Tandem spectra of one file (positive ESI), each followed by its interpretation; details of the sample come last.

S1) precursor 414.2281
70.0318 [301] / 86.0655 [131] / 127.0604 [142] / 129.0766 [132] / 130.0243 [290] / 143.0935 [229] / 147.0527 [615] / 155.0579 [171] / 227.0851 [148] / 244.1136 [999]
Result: Probably not a sample metabolite as such: magnesium adduct ion, MgC18H36N3O4S+. (p = 0.63). Retention time: 1.1 min.

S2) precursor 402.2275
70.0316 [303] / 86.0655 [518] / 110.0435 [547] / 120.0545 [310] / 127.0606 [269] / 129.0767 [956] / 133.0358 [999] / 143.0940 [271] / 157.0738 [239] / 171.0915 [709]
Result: Small ions: 171.0915 C11H11N2+. Retention time: 1.1 min.

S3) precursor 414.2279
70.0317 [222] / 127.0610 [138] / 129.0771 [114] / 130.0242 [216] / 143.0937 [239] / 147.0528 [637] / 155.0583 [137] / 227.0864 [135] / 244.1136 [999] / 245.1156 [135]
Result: Probably not a sample metabolite as such: magnesium adduct ion, MgC18H36N3O4S+. (p = 0.63). Retention time: 1.1 min.

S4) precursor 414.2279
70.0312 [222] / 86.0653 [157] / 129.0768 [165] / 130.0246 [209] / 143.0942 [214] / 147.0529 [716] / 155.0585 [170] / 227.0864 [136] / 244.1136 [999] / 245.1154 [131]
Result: Probably not a sample metabolite as such: magnesium adduct ion, MgC18H36N3O4S+. (p = 0.63). Retention time: 1.1 min.

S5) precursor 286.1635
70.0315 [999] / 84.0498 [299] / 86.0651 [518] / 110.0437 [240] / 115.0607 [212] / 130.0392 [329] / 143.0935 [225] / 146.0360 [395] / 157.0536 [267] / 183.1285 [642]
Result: No annotation. Retention time: 1.2 min.

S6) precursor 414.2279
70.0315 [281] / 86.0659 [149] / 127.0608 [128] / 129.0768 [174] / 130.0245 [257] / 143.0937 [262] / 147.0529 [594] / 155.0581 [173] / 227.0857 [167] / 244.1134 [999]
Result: Probably not a sample metabolite as such: magnesium adduct ion, MgC18H36N3O4S+. (p = 0.63). Retention time: 1.0 min.

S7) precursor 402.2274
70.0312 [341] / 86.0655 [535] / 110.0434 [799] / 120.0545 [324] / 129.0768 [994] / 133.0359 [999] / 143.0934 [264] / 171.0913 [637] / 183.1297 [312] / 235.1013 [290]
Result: Small ions: 171.0913 C11H11N2+. Retention time: 1.1 min.

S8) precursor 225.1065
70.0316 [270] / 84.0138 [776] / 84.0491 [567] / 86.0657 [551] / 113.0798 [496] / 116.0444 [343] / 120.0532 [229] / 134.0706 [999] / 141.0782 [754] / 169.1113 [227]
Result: Unassigned. Retention time: 1.1 min.

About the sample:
Species named by the depositors: Skin microbe isolates
Mass spectrometer: impact HD
Material: culture extract of skin isolate
Setting: human skin isolate
Extract: SPE HLB, 100% MeOH elution
Medium: TSB
Dataset: Human Skin Microbiome Isolates
